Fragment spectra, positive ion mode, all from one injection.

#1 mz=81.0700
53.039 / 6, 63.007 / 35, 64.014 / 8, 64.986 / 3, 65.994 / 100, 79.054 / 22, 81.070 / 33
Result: Ion formula C6H9+; adduct and structure open. Possibly formed in the source. It comes off at 195 s.

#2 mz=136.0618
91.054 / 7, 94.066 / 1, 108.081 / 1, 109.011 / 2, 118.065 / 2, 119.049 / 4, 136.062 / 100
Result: Ion formula C5H6N5+; adduct and structure open. It comes off at 195 s.

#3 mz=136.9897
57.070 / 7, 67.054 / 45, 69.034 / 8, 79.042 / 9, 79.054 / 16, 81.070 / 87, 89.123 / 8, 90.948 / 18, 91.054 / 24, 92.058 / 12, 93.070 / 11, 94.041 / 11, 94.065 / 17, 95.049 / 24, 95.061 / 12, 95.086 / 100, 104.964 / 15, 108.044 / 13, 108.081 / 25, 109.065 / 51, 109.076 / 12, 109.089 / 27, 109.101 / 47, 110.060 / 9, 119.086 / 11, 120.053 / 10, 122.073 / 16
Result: Neutral losses: CH4O to 104.964, C2H6O to 90.948. It comes off at 196 s.

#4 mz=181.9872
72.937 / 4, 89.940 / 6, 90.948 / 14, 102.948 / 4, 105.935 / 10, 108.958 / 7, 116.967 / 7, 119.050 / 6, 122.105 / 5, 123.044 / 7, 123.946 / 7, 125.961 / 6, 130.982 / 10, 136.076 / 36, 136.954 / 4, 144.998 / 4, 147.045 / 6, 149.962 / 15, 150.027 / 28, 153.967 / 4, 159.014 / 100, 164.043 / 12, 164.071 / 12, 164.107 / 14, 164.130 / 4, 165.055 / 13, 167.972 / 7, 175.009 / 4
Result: Reads as inorganic or metal-containing ion. A better scan would help confirm this. It comes off at 196 s.

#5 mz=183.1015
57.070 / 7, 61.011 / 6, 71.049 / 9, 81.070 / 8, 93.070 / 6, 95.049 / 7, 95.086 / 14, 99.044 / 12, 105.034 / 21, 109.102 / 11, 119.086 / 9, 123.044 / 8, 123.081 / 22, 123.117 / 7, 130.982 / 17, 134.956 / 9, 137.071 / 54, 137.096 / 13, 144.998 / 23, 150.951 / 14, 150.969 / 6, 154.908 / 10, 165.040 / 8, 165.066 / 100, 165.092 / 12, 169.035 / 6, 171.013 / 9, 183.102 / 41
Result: Likely formula C10H14O3 ([M+H]+, ion C10H15O3+). It comes off at 197 s.

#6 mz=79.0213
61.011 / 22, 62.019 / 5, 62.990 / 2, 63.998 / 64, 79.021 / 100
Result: Dimethyl sulfoxide, C[S+](C)[O-]; C2H6OS, [M+H]+. No standard was run. It comes off at 198 s.
Candidates for C2H6OS [M+H]+, with the chance of each: Dimethyl sulfoxide, C[S+](C)[O-], p=0.90 | other, p=0.10
Peak formulas, by exact mass: m/z 61.011 C2H5S+ (H2O lost) | m/z 79.021 C2H7OS+ precursor

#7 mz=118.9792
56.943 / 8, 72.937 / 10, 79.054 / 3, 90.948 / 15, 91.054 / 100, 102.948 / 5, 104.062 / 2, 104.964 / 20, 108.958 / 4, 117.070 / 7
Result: Neutral losses: C2H4 to 90.948. It comes off at 198 s.

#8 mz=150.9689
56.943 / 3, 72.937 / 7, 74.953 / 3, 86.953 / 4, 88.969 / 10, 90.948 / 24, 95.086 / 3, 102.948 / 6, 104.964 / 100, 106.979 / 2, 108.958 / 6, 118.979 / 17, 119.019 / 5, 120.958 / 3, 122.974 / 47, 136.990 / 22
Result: Reads as inorganic or metal-containing ion. It comes off at 199 s.

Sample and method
Acquired on: Q Exactive HF
Preparation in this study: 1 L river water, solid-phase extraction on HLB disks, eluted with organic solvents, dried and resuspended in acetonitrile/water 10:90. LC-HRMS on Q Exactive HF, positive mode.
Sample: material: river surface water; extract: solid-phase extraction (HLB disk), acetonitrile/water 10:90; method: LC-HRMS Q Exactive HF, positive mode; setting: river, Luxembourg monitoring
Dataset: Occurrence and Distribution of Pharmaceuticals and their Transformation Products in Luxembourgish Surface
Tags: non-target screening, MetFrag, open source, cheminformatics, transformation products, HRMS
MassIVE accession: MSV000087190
